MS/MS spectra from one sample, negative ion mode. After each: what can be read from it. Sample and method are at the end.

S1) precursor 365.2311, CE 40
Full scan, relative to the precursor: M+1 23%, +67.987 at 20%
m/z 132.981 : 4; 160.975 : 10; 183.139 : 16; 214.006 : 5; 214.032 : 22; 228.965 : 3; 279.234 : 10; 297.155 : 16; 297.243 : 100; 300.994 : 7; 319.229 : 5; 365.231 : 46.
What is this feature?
Composition C19H34NaO5-; not identified further. Another ion of the same compound would help confirm this. Eluted at 8.1 min.

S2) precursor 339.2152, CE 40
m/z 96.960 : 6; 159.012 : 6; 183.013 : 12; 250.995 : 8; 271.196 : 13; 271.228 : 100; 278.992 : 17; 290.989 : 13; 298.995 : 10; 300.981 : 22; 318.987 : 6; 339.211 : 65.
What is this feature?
Composition C17H32NaO5-; not identified further. Another ion of the same compound would help confirm this. The spectrum may be mixed. Eluted at 8.1 min.

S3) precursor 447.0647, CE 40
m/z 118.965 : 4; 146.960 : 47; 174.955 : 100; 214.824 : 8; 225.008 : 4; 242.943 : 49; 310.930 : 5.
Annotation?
Reads as inorganic or metal-containing ion. The spectrum may be mixed. Eluted at 8.2 min.

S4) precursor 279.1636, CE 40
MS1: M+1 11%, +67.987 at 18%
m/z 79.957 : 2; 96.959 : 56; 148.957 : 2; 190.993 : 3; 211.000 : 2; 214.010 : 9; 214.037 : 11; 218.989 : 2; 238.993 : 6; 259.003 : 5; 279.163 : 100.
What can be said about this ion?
Candidate ion formulas, none certain: C13H27O4S- (score 0.08, explains 32%). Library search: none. Eluted at 8.2 min.

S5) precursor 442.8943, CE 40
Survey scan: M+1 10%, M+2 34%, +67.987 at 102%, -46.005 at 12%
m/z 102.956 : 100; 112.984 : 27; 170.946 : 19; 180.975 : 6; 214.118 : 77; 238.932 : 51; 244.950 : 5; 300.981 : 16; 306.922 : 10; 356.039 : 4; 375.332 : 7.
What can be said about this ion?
Reads as inorganic or metal-containing ion. Eluted at 8.2 min.

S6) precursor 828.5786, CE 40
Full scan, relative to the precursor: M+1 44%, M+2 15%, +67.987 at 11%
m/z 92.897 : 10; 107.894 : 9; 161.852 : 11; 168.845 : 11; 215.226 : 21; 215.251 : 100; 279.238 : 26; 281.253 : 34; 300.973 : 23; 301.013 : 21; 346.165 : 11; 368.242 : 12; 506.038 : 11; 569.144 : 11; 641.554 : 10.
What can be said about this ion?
Composition C45H83NO10P-; not identified further. A better scan would help confirm this. Some main peaks are unassigned, so the spectrum may be mixed. Eluted at 8.2 min.

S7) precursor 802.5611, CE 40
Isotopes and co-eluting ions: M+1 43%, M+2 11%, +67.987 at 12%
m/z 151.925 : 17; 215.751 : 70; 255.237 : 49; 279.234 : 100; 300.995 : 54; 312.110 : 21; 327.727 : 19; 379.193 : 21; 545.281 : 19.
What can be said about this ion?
Composition C43H81NO10P-; not identified further. Eluted at 8.1 min.

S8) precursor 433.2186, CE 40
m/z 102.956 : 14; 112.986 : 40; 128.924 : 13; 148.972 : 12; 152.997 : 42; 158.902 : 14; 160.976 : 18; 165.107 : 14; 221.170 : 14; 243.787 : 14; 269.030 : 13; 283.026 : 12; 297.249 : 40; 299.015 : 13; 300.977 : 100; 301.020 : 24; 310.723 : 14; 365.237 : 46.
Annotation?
Best ion formula, uncertain: C22H32F3O5-. Another ion of the same compound would help confirm this. Some main peaks are unassigned, so the spectrum may be mixed. The spectrum may be mixed. Eluted at 8.1 min.

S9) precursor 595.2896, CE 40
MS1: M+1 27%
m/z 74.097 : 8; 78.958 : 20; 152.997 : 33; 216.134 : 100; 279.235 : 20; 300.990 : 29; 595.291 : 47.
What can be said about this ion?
Composition C27H48O12P-; not identified further. A better scan would help confirm this. Eluted at 8.2 min.

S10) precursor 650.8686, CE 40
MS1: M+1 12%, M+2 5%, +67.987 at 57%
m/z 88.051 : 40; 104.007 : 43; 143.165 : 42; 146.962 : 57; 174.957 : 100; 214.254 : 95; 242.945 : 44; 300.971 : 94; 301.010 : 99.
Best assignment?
Reads as inorganic or metal-containing ion. A better scan would help confirm this. Eluted at 8.1 min.

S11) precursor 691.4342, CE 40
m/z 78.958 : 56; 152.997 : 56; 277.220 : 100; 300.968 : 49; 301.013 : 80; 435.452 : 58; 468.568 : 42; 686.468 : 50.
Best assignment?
Best ion formula, uncertain: C39H64O8P-. The spectrum may be mixed. Eluted at 8.2 min.

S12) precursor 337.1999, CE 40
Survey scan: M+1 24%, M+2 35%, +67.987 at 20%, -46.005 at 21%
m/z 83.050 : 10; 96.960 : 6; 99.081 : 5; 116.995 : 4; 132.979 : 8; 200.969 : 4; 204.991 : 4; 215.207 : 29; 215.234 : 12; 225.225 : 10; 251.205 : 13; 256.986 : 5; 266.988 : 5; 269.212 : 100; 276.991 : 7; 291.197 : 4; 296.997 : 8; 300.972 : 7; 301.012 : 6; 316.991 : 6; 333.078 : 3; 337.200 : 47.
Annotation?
Best ion formula, uncertain: C17H30NaO5-. Another ion of the same compound would help confirm this. Eluted at 8.2 min.

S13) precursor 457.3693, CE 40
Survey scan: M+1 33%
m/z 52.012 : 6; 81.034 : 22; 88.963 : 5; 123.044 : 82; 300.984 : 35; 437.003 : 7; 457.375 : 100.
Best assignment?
No formula scored well. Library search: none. Eluted at 8.2 min.

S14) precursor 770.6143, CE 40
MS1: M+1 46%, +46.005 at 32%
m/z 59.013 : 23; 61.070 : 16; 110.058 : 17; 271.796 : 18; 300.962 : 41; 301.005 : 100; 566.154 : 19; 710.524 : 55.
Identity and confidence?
Best ion formula, uncertain: C44H84NO9-. A better scan would help confirm this. Some main peaks are unassigned, so the spectrum may be mixed. Eluted at 8.2 min.

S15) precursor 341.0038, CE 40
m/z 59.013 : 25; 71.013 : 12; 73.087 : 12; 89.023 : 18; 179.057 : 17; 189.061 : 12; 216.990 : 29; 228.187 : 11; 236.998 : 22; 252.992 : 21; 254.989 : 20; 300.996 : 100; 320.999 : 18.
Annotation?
Candidate ion formulas, none certain: C9H14N2O6PS2- (score 0.13, explains 82%). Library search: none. The spectrum may be mixed. Eluted at 8.1 min.

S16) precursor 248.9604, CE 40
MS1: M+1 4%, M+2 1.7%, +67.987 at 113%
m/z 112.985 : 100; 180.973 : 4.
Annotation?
Reads as salt cluster ion (C4O4F6Na-). Eluted at 8.1 min.

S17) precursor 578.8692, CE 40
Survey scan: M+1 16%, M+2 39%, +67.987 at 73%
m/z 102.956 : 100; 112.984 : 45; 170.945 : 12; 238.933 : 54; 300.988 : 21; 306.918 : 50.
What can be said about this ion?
Reads as inorganic or metal-containing ion. Eluted at 8.2 min.

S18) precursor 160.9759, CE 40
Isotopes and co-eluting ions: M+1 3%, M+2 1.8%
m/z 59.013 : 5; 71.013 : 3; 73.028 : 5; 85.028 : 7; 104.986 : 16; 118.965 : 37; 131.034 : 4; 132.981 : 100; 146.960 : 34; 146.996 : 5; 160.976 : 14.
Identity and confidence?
Losses from the precursor: CO to 132.981, C2H2O to 118.965. No formula scored well. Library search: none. Eluted at 8.2 min.

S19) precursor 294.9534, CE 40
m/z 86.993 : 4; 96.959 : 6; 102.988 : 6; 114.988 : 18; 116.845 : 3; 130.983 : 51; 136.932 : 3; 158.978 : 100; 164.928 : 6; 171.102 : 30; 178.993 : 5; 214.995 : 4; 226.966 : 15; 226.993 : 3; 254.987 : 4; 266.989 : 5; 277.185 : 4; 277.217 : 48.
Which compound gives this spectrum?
Reads as inorganic or metal-containing ion. A better scan would help confirm this. The spectrum may be mixed. Eluted at 8.1 min.

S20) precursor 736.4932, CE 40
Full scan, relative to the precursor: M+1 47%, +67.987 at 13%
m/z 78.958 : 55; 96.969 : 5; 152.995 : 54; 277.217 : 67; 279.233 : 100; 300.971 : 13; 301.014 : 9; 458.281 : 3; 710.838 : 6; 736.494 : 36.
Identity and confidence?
Best ion formula, uncertain: C41H71NO8P-. A better scan would help confirm this. Eluted at 8.2 min.

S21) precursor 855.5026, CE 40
m/z 78.019 : 27; 78.958 : 32 "O3P-"; 159.014 : 24 "C2H7O8-"; 279.235 : 43; 301.004 : 100; 403.881 : 27.
Identity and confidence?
Tentatively the lipid PI 34:2 (C43H79O13P, [M+Na-2H]-). Another ion of the same compound would help confirm this. The spectrum may be mixed. Eluted at 8.1 min.

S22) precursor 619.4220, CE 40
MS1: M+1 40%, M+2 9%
m/z 51.932 : 7; 64.042 : 8; 207.885 : 8; 214.834 : 8; 215.085 : 100 "C17H11-"; 300.982 : 28; 400.462 : 9.
Which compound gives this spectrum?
Best ion formula, uncertain: C36H59O8-. Eluted at 8.1 min.
Candidates for C35H58O6 [M+HCOO]-, with the chance of each: Stigmasterol glucoside, CCC(C=CC(C)C1CCC2C3CC=C4CC(OC5OC(CO)C(O)C(O)C5O)CCC4(C)C3CCC12C)C(C)C 0.19 | not listed 0.81

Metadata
Sample origin: Triticum aestivum
MS platform: Thermo Q Exactive HF-X Orbitrap
Run details: method: negative polarity, C18; strain: Zhengmai 7698; extract: 80% methanol; material: grain; chromatography: Reversed phase; Thermo Hypersil GOLD C18 (100 x 2.1mm, 1.9um); cultivar: ZM7698
Project: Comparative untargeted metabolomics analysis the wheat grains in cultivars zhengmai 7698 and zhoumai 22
